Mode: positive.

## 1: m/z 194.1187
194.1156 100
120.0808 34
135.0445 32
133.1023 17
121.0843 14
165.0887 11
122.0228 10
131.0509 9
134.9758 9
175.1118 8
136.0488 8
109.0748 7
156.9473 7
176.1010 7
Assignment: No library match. Tentative formulas, best first: C11H16NO2+ 0.33. Mass differences fit C3H9N to 135.0445. Small ions: 133.1023 C10H13+, 120.0808 C8H10N+. Observed at 139 s.

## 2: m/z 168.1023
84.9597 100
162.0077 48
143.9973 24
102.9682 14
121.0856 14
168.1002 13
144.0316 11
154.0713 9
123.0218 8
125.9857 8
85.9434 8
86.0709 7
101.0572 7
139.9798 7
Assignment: Tentative composition C9H14NO2+. This ion alone may not settle the call. Some main peaks are unassigned, so the spectrum may be mixed. Observed at 147 s.

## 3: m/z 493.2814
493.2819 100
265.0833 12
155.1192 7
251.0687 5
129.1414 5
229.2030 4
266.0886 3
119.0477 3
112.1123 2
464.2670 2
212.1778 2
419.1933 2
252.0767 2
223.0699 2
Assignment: Tentatively O=C1C2c3cc(ccc3OC2c2ccc(O)cc2)C2CC(O)=NCCCN1CCCCNCCCN2 or a related isomer (C28H36N4O4, [M+H]+). A better scan would help confirm this. Estimated probability 0.51. Observed at 149 s.
Structure candidates for C28H36N4O4 [M+H]+, most likely first: O=C1C2c3cc(ccc3OC2c2ccc(O)cc2)C2CC(O)=NCCCN1CCCCNCCCN2, p=0.38 | O=C1CC2NCCCNCCCCN(CCCN1)C(=O)C1c3c(cccc32)OC1c1ccc(O)cc1, p=0.11 | O=C1CC2NCCCNCCCCN(CCCN1)C(=O)C=Cc1ccc(O)c(c1)Oc1ccc2cc1, p=0.05 | other, p=0.46
Peak formulas, by exact mass: 493.2819 C28H37N4O4+ precursor | 252.0767 C14H10N3O2+ | 229.2030 C11H25N4O+ | 223.0699 C10H11N2O4+ | 155.1192 C8H15N2O+ | 112.1123 C7H14N+

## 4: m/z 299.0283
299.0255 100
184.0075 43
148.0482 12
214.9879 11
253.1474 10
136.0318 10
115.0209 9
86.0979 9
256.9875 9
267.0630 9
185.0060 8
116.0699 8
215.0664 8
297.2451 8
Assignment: Tentative composition C10H11N4O3S2+. A better scan would help confirm this. Observed at 149 s.

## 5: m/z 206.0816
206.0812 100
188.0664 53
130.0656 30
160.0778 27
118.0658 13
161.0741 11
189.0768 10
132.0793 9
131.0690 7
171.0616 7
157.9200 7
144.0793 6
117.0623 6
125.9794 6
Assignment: Ion formula C11H12NO3+; adduct and structure open. A better scan would help confirm this. Observed at 155 s.

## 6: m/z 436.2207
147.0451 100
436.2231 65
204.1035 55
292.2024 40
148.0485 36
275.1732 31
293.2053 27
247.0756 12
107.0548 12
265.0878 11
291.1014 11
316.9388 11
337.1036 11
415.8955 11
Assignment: Ion formula C25H30N3O4+; adduct and structure open. A better scan would help confirm this. Estimated probability 0.92. Observed at 155 s.
Peak formulas, by exact mass: 436.2231 C25H30N3O4+ precursor | 291.1014 C19H15O3+ | 265.0878 C17H13O3+ | 247.0756 C17H11O2+ | 204.1035 C12H14NO2+ | 147.0451 C9H7O2+

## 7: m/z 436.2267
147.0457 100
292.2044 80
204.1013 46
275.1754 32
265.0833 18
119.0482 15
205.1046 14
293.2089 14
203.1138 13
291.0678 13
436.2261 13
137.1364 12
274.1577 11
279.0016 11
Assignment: Ion formula C25H30N3O4+; adduct and structure open. A better scan would help confirm this. Estimated probability 0.92. Observed at 156 s.
Peak formulas, by exact mass: 436.2261 C25H30N3O4+ precursor | 275.1754 C16H23N2O2+ | 274.1577 C20H20N+ | 204.1013 C12H14NO2+ | 119.0482 C8H7O+

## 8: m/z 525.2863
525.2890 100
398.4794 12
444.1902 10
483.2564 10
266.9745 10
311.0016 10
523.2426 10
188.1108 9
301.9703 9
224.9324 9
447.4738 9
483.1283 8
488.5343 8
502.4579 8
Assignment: Ion formula C22H46NaO12+; adduct and structure open. This ion alone may not settle the call. Observed at 159 s.

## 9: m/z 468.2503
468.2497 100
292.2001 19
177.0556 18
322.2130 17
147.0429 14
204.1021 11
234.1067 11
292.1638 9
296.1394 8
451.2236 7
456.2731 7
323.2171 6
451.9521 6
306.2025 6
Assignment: C26H34N3O5+; most likely C26H33N3O5 as [M+H]+. No structure assigned. Estimated probability 0.77. Observed at 171 s.
Structure candidates for C26H33N3O5 [M+H]+, most likely first: COc1cc(C=CC(=O)N(CCCN)CCCCNC(=O)C=Cc2ccc(O)cc2)ccc1O, p=0.10 | COc1cc(C=CC(=O)NCCCCN(CCCN)C(=O)C=Cc2ccc(O)cc2)ccc1O, p=0.06 | COc1cc(C=CC(=O)NCCCNCCCCNC(=O)C=Cc2ccc(O)cc2)ccc1O, p=0.05 | COc1cc(C=CC(=O)NCCCCNCCCNC(=O)C=Cc2ccc(O)cc2)ccc1O, p=0.05 | COc1cc(C=CC(=O)N(CCCCN)CCCNC(=O)C=Cc2ccc(O)cc2)ccc1O, p=0.05 | other, p=0.69
Peak formulas, by exact mass: 468.2497 C26H34N3O5+ precursor | 451.2236 C26H31N2O5+ loss of NH3 | 322.2130 C17H28N3O3+ | 296.1394 C17H18N3O2+ | 292.1638 C15H22N3O3+ | 234.1067 C8H16N3O5+ | 204.1021 C12H14NO2+ | 177.0556 C10H9O3+

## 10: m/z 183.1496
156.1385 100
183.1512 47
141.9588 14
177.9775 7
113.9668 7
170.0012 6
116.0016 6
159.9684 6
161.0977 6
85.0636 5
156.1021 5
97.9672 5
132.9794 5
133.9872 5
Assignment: C10H19N2O+; most likely C10H18N2O as [M+H]+. No structure assigned. A better scan would help confirm this. Estimated probability 0.86. Observed at 182 s.
Peak formulas, by exact mass: 183.1512 C10H19N2O+ precursor | 156.1385 C9H18NO+ loss of HCN | 85.0636 C5H9O+ loss of C5H10N2

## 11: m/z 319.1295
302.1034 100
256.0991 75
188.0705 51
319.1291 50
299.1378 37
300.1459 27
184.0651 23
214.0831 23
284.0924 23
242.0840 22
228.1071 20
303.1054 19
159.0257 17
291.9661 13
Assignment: Tentative composition C16H19N2O5+. Observed at 191 s.

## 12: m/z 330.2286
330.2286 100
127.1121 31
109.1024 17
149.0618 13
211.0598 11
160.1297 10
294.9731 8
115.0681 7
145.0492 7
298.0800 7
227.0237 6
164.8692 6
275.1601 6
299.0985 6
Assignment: Tentative composition C17H32NO5+. Observed at 200 s.

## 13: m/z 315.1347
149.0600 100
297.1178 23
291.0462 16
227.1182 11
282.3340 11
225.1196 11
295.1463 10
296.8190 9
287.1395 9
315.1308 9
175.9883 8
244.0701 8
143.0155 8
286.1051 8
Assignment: C17H19N2O4+; most likely C17H18N2O4 as [M+H]+. No structure assigned. Estimated probability 0.80. Observed at 201 s.
Peak formulas, by exact mass: 315.1308 C17H19N2O4+ precursor | 287.1395 C16H19N2O3+ loss of CO | 227.1182 C14H15N2O+ loss of C3H4O3 | 149.0600 C9H9O2+

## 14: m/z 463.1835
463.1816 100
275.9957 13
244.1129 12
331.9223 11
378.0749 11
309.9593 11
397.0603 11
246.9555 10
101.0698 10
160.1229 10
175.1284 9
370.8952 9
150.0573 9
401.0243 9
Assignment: Tentative composition C24H28N2NaO6+. A better scan would help confirm this. Observed at 203 s.

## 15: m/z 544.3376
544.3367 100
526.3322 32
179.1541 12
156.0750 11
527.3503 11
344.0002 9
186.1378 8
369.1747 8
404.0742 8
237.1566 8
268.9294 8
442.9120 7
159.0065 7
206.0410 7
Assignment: Tentative composition C30H46N3O6+. A better scan would help confirm this. Observed at 205 s.

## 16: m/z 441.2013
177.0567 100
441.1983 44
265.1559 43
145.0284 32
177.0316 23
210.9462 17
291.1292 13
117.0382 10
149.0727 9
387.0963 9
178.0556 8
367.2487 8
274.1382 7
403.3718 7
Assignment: [M+H]+ of C24H28N2O6; probably Diferuloyl putrescine, COc1cc(C=CC(=O)NCCCCNC(=O)C=Cc2ccc(O)c(OC)c2)ccc1O or a near isomer. Estimated probability 0.74. Observed at 210 s.
Structure candidates for C24H28N2O6 [M+H]+, most likely first: Diferuloyl putrescine, COc1cc(C=CC(=O)NCCCCNC(=O)C=Cc2ccc(O)c(OC)c2)ccc1O, p=0.45 | COc1ccc(C=CC(=O)NCCCCNC(=O)C=Cc2ccc(OC)c(O)c2)cc1O, p=0.04 | other, p=0.51
Peak formulas, by exact mass: 441.1983 C24H29N2O6+ precursor | 265.1559 C14H21N2O3+ | 145.0284 C9H5O2+

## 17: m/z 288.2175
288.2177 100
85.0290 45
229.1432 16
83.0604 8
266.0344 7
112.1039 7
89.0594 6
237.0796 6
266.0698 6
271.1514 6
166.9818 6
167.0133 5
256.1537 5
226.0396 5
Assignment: Ion formula C15H30NO4+; adduct and structure open. Observed at 216 s.

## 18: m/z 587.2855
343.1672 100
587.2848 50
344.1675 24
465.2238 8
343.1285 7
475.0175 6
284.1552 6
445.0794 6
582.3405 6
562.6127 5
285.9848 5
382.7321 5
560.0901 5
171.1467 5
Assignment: Tentative composition C33H39N4O6+. Estimated probability 0.63. Observed at 216 s.
Peak formulas, by exact mass: 587.2848 C33H39N4O6+ precursor | 465.2238 C28H33O6+ | 343.1285 C18H19N2O5+

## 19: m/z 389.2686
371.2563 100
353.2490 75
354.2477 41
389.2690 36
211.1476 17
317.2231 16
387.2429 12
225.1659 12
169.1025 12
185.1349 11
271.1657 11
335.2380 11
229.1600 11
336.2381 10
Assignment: Ion formula C24H37O4+; adduct and structure open. A better scan would help confirm this. Estimated probability 0.98. Observed at 217 s.
Structure candidates, most likely first: 3,12-Diketocholanic acid, CC(CCC(=O)O)C1CCC2C3CCC4CC(=O)CCC4(C)C3CC(=O)C12C as [M+H]+, p=0.24 | 7alpha-hydroxy-3-oxochol-4-en-24-oate, CC(CCC(=O)O)C1CCC2C3C(O)CC4=CC(=O)CCC4(C)C3CCC12C as [M+H]+, p=0.03 | 3beta,7alpha,12alpha-Trihydroxychol-5-en-24-oic Acid, CC(CCC(=O)O)C1CCC2C3C(O)C=C4CC(O)CCC4(C)C3CC(O)C12C as [M+H-H2O]+, p=0.03 | other, p=0.70
Peak formulas, by exact mass: 389.2690 C24H37O4+ precursor | 371.2563 C24H35O3+ loss of H2O | 353.2490 C24H33O2+ loss of 2 H2O | 335.2380 C24H31O+ loss of 3 H2O | 229.1600 C16H21O+ | 211.1476 C16H19+ | 169.1025 C13H13+

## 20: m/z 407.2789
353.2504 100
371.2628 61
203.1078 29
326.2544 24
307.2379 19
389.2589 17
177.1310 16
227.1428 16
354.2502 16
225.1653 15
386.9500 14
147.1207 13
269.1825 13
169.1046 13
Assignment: Ion formula C24H39O5+; adduct and structure open. Observed at 217 s.

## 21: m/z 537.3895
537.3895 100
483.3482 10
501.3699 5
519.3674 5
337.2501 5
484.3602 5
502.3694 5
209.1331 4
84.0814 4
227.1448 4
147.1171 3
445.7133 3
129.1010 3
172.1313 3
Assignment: Ion formula C30H53N2O6+; adduct and structure open. A better scan would help confirm this. Observed at 225 s.

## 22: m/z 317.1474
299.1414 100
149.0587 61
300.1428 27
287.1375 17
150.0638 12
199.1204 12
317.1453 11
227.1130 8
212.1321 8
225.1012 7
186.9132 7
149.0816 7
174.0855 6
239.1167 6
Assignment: C17H21N2O4+; most likely C17H20N2O4 as [M+H]+. No structure assigned. A better scan would help confirm this. Estimated probability 0.74. Observed at 228 s.
Peak formulas, by exact mass: 299.1414 C17H19N2O3+ loss of H2O | 287.1375 C16H19N2O3+ loss of CH2O | 239.1167 C15H15N2O+ loss of C2H6O3 | 225.1012 C14H13N2O+ loss of C3H8O3 | 149.0816 C6H13O4+ | 149.0587 C9H9O2+

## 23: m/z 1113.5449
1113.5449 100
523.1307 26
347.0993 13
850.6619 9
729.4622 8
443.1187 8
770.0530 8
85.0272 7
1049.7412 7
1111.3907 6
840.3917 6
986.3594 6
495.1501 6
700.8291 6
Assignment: C53H86NaO23+; most likely C53H86O23 as [M+Na]+. No structure assigned. Observed at 231 s.

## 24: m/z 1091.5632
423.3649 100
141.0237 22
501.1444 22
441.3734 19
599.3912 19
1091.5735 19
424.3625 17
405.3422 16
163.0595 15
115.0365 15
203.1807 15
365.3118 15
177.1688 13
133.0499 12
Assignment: Tentatively CC1(C)CC2C3=CCC4C5(C)CCC(OC6OC(C(=O)O)C(O)C(O)C6OC6OC(CO)C(O)C(O)C6OC6OC(CO)C(O)C(O)C6O)C(C)(CO)C5CCC4(C)C3(C)CCC2(C)CC1OC1OCC(O)C(O)C1O or a related isomer (C53H86O23, [M+H]+). Class: Prenol lipids. Estimated probability 0.58. Observed at 231 s.
Structure candidates for C53H86O23 [M+H]+, most likely first: CC1(C)CC2C3=CCC4C5(C)CCC(OC6OC(C(=O)O)C(O)C(O)C6OC6OC(CO)C(O)C(O)C6OC6OC(CO)C(O)C(O)C6O)C(C)(CO)C5CCC4(C)C3(C)CCC2(C)CC1OC1OCC(O)C(O)C1O, p=0.15 | CC1(C)CCC2(CO)C(O)CC3(C)C(=CCC4C5(C)CCC(OC6OC(C(=O)O)C(O)C(OC7OCC(O)C(O)C7OC7OC(CO)C(O)C(O)C7O)C6OC6OC(CO)C(O)C(O)C6O)C(C)(C)C5CCC43C)C2C1, p=0.10 | Kudzusaponin SA3, CC1OC(OC2C(OC3C(OC4CCC5(C)C(CCC6(C)C5CC=C5C7CC(C)(C)C(O)C(OC8OCC(O)C(O)C8O)C7(C)CCC56C)C4(C)CO)OC(C(=O)O)C(O)C3O)OC(CO)C(O)C2O)C(O)C(O)C1O, p=0.07 | CC1OC(OC2C(OC3C(OC4CCC5(C)C(CCC6(C)C5CC=C5C7CC(C)(COC8OC(CO)C(O)C(O)C8O)CC(O)C7(C)CCC56C)C4(C)CO)OC(C(=O)O)C(O)C3O)OCC(O)C2O)C(O)C(O)C1O, p=0.04 | CC1(C)CCC2(C(=O)OC3OC(COC4OC(CO)C(O)C(O)C4O)C(O)C(O)C3O)CCC3(C)C(=CCC4C5(C)CCC(OC6OCC(O)C(O)C6OC6OC(CO)C(O)C(O)C6O)C(C)(CO)C5CCC43C)C2C1, p=0.03 | other, p=0.61
Peak formulas, by exact mass: 1091.5735 C53H87O23+ precursor | 501.1444 C18H29O16+ | 441.3734 C30H49O2+ | 423.3649 C30H47O+ | 203.1807 C15H23+ | 163.0595 C6H11O5+ | 133.0499 C5H9O4+

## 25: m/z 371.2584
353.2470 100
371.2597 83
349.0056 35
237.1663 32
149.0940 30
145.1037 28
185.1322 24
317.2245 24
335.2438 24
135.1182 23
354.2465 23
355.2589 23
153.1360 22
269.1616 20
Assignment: Ion formula C24H35O3+; adduct and structure open. Some main peaks are unassigned, so the spectrum may be mixed. Observed at 232 s.

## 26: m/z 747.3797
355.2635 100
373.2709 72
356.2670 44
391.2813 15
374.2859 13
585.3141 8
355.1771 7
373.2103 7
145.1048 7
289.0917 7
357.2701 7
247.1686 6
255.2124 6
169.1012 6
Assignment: C36H59O16+; most likely C36H58O16 as [M+H]+. No structure assigned. Class: Steroids and steroid derivatives. Estimated probability 0.77. Observed at 232 s.
Peak formulas, by exact mass: 585.3141 C26H49O14+ | 391.2813 C24H39O4+ | 373.2709 C24H37O3+ | 355.2635 C24H35O2+ | 355.1771 C18H27O7+ | 289.0917 C12H17O8+ | 255.2124 C19H27+ | 247.1686 C16H23O2+ | 169.1012 C13H13+

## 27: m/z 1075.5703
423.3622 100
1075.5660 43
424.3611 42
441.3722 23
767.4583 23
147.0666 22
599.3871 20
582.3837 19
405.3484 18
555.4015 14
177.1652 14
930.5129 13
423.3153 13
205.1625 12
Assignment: [M+H]+ of C53H86O22; probably CC1OC(OC2CC(C)(C)CC3C4=CCC5C6(C)CCC(OC7OC(C(=O)O)C(O)C(O)C7OC7OC(CO)C(O)C(O)C7OC7OCC(O)C(O)C7O)C(C)(CO)C6CCC5(C)C4(C)CCC23C)C(O)C(O)C1O or a near isomer. Estimated probability 0.74. Observed at 234 s.
Structure candidates for C53H86O22 [M+H]+, most likely first: CC1OC(OC2CC(C)(C)CC3C4=CCC5C6(C)CCC(OC7OC(C(=O)O)C(O)C(O)C7OC7OC(CO)C(O)C(O)C7OC7OCC(O)C(O)C7O)C(C)(CO)C6CCC5(C)C4(C)CCC23C)C(O)C(O)C1O, p=0.14 | CC1OC(OC2C(OC3C(OC4CCC5(C)C(CCC6(C)C5CC=C5C7CC(C)(C)CC(O)C7(C)CCC56C)C4(C)CO)OC(C(=O)O)C(O)C3O)OC(CO)C(O)C2OC2OCC(O)C(O)C2O)C(O)C(O)C1O, p=0.08 | CC1OC(OC2C(OC3CCC4(C)C(CCC5(C)C4CC=C4C6CC(C)(C)CCC6(C(=O)O)CCC45C)C3(C)CO)OCC(O)C2O)C(O)C(OC2OC(CO)C(O)C(OC3OC(CO)C(O)C(O)C3O)C2O)C1O, p=0.04 | CC1OC(OC2C(O)C(CO)OC(OC3C(CO)OC(OC4CCC5(C)C(CCC6(C)C5CC=C5C7CC(C)(C)CCC7(C(=O)O)CCC56C)C4(C)CO)C(O)C3O)C2O)C(OC2OCC(O)C(O)C2O)C(O)C1O, p=0.04 | Kudinoside G, CC1OC(OC2C(OC3CCC4(C)C(CCC5(C)C4CC=C4C6C(C(=O)OC7OC(CO)C(O)C(O)C7O)(CCC(C)C6(C)O)CCC45C)C3(C)C)OCC(O)C2OC2OC(CO)C(O)C(O)C2O)C(O)C(O)C1O, p=0.04 | other, p=0.66
Peak formulas, by exact mass: 1075.5660 C53H87O22+ precursor | 441.3722 C30H49O2+ | 423.3622 C30H47O+ | 177.1652 C13H21+

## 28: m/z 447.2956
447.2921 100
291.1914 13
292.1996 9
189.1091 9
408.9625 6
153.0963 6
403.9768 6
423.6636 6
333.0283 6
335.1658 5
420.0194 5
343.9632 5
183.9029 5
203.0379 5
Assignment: Tentative composition C21H44NaO8+. This ion alone may not settle the call. Observed at 235 s.

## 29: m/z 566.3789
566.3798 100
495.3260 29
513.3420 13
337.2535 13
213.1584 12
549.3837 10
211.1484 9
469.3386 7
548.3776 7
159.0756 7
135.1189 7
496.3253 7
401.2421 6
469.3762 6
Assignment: Tentatively Citrulline-CA, CC(CCC(=O)NC(CCCNC(N)=O)C(=O)O)C1CCC2C3C(O)CC4CC(O)CCC4(C)C3CC(O)C12C or a related isomer (C30H51N3O7, [M+H]+). A better scan would help confirm this. Estimated probability 0.54. Observed at 238 s.
Peak formulas, by exact mass: 566.3798 C30H52N3O7+ precursor | 496.3253 C27H46NO7+ loss of C3H6N2 | 495.3260 C30H43N2O4+ loss of H9NO3 | 213.1584 C11H21N2O2+ | 211.1484 C16H19+ | 159.0756 C6H11N2O3+

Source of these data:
Organism: Homo sapiens
MS platform: impact
Preparation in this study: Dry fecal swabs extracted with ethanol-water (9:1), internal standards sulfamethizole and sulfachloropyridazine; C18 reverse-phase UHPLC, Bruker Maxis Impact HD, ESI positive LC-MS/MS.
Extract: ethanol-water (9:1)
Time: day 6
Method: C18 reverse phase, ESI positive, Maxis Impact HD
Material: feces
Clinical group: healthy
Title: Malawi Legume Study
